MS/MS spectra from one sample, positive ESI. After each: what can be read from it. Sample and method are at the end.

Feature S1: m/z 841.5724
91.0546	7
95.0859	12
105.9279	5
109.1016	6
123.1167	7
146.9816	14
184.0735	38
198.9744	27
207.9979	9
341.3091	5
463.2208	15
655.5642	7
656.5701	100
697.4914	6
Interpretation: Fragments with one fitting formula: 123.1167 C9H15+, 109.1016 C8H13+, 95.0859 C7H11+, 91.0546 C7H7+. No formula scored well. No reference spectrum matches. Retention 44.6 min.

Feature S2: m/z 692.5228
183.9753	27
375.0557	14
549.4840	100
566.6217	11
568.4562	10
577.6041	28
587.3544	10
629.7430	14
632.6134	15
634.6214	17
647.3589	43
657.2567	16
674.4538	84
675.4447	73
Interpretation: The ion is C37H75NO8P+. A better scan would help confirm this. Retention 45.6 min.

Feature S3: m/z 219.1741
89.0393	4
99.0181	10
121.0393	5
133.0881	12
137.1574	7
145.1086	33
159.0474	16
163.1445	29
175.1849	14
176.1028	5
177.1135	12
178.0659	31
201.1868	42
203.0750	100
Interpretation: Losses from the precursor: CO2 to 175.1849. No formula scored well. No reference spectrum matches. Retention 41.4 min.

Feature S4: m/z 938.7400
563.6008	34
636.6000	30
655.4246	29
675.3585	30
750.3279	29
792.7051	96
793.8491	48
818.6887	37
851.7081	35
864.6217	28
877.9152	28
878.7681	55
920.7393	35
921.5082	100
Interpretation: Tentative composition C58H100NO8+. Another ion of the same compound would help confirm this. Retention 43.8 min.

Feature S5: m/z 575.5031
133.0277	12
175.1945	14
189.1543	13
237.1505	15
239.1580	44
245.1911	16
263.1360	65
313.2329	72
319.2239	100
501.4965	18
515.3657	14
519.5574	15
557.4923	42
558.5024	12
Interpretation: Tentative composition C37H67O4+. Retention 44.8 min.

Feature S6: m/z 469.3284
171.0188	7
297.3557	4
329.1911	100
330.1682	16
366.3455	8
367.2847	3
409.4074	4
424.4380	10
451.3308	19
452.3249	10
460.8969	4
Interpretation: Tentative composition C28H46NaO4+. Another ion of the same compound would help confirm this. Retention 40.9 min.

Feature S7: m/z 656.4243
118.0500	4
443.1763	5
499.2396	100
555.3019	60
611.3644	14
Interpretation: Formula candidates: C31H62NO13+, score 0.19. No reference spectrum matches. Retention 45.7 min.

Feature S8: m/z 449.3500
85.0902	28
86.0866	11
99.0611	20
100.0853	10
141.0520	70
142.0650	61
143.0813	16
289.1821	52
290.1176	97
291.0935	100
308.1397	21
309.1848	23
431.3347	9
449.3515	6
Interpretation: Fragments with one fitting formula: 143.0813 C6H11N2O2+, 142.0650 C10H8N+. No formula scored well. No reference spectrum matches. Retention 43.9 min.

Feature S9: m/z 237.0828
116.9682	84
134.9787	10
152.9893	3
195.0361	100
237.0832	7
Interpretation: Reads as calcium adduct ion (CaC8H21O3S+). (p = 0.93). Retention 40.6 min.

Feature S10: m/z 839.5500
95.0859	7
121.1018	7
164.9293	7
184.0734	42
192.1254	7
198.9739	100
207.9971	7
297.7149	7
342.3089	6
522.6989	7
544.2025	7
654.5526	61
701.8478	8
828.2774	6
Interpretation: Fragments with one fitting formula: 121.1018 C9H13+, 95.0859 C7H11+. No formula scored well. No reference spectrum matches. Retention 42.0 min.

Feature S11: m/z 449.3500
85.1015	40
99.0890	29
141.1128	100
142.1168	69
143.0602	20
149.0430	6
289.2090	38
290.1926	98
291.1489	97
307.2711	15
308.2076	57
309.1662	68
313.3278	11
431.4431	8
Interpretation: Fragments with one fitting formula: 143.0602 C9H7N2+, 85.1015 C6H13+. No formula scored well. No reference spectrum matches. Retention 41.8 min.

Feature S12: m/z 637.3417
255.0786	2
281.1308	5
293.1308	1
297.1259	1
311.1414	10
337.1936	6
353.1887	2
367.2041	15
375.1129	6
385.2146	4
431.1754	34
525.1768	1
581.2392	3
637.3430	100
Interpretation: Formula candidates: C34H55O7P2+, score 0.37. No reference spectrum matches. Retention 45.1 min.

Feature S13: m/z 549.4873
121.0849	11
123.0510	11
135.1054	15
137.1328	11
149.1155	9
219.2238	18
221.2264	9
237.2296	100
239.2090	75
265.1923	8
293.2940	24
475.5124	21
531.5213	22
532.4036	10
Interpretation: The ion is C35H65O4+. A better scan would help confirm this. Retention 45.4 min.

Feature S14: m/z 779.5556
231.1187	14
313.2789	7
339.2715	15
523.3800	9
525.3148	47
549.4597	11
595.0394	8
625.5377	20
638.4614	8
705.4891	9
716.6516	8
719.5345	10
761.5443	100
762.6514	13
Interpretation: Losses from the precursor: H2O to 761.5443, C2H4O2 to 719.5345. No formula scored well. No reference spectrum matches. Retention 40.7 min.

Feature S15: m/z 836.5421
91.0544	8	C7H7+
93.0703	8	C7H9+
95.0859	16	C7H11+
109.1010	8	C8H13+
119.0856	9	C9H11+
120.9660	9
131.0858	12	C10H11+
184.0732	26	C5H15NO4P+
207.9980	54
341.3052	20	C21H41O3+
629.5488	9	C41H73O4+
651.5346	100
748.4925	7	C42H71NO8P+ (loss of C4H8O2)
749.5040	11	C42H72NO8P+•
Interpretation: Tentatively the lipid PS 40:6 (C46H78NO10P, [M+H]+). (p = 0.67). Retention 44.2 min.

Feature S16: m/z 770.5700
91.0544	21	C7H7+
93.0701	14	C7H9+
95.0857	43	C7H11+
105.0700	17	C8H9+
109.1014	27	C8H13+
119.0855	24	C9H11+
133.1012	18	C10H13+
155.0106	14	C3H8O5P+
183.0418	41	C5H12O5P+
184.0735	15	C5H15NO4P+
203.1797	17	C15H23+
313.2740	100	C19H37O3+
553.5104	23
599.5033	17	C39H67O4+
Interpretation: Likely the lipid PE 38:3 (C43H80NO8P, [M+H]+). (p = 0.81). Retention 46.4 min.

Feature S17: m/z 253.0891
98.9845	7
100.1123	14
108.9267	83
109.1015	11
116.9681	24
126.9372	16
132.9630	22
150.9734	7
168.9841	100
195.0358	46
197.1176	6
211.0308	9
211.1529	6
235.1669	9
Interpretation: Fragments with one fitting formula: 109.1015 C8H13+. No formula scored well. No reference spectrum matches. Retention 44.0 min.

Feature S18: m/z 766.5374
184.0126	14
341.3041	8	C21H41O3+
364.3260	6
403.4241	7
549.5953	25
623.5316	18
625.5477	100
668.6890	16
669.4890	5
703.6763	7
707.5302	6
748.5818	40
749.6036	32
750.5179	7
Interpretation: Tentative composition C43H77NO8P+. (p = 0.66). Retention 45.3 min.

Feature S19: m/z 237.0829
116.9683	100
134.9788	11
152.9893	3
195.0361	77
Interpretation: Reads as calcium adduct ion (CaC8H21O3S+). (p = 0.93). Retention 42.8 min.

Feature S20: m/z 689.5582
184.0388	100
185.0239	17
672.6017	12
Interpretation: Tentative composition C38H78N2O6P+. Retention 46.6 min.

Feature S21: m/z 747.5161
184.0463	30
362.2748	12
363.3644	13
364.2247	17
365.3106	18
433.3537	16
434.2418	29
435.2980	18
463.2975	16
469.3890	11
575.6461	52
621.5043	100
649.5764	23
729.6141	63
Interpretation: Tentative composition C40H76O10P+. Another ion of the same compound would help confirm this. Retention 43.5 min.

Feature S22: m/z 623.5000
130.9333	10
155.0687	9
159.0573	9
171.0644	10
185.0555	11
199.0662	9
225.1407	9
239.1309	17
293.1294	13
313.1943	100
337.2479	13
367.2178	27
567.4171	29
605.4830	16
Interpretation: Tentative composition C41H67O4+. A better scan would help confirm this. Retention 41.8 min.

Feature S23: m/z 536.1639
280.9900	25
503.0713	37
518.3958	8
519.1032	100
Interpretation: Reads as siloxane background ion. A better scan would help confirm this. (p = 0.93). Retention 43.4 min.

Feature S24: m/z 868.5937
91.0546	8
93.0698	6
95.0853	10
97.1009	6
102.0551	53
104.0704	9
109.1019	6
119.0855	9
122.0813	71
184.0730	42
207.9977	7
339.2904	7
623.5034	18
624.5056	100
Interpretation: Tentative composition C47H84N2O10P+. The selected precursor is its M+1 isotope peak. (p = 0.53). Retention 42.4 min.

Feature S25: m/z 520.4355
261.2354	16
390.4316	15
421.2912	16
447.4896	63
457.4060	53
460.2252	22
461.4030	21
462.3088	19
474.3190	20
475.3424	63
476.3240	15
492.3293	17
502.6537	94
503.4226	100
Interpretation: Tentative composition C32H58NO4+. Some main peaks are unassigned, so the spectrum may be mixed. Retention 41.8 min.

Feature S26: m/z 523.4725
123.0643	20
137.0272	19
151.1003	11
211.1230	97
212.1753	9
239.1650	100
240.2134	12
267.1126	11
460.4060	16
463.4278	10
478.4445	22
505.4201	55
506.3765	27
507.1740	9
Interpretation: The ion is C33H63O4+. A better scan would help confirm this. Retention 44.6 min.

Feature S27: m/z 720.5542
95.0857	5	C7H11+
109.1013	4
183.0417	12	C5H12O5P+
184.0733	43	C5H15NO4P+
237.2212	7	C16H29O+
239.2371	5	C16H31O+
311.2583	6	C19H35O3+
313.2740	7	C19H37O3+
549.4875	100	C35H65O4+
Interpretation: Tentative composition C39H79NO8P+. Class: Glycerophospholipids. (p = 0.86). Retention 45.6 min.

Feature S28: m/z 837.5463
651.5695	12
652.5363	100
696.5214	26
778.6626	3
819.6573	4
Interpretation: Tentative composition C46H79NO10P+. The selected precursor is its M+1 isotope peak. Retention 46.2 min.

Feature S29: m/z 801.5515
203.1189	7	C12H15N2O+
219.1479	100
560.1387	4
728.3716	9
783.7573	11
784.5095	30
Interpretation: Tentative composition C48H73N4O6+. Another ion of the same compound would help confirm this. (p = 0.69). Retention 41.2 min.

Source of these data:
Organism or sample type: Mus musculus
Acquired on: LTQ Orbitrap Velos
Sample metadata: time: 2 days; material: lung; method: lipidomics LC-MS/MS positive mode, LTQ Orbitrap Velos
Data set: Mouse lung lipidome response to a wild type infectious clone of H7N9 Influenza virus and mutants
Keywords: omics, lipidomics, H7N9
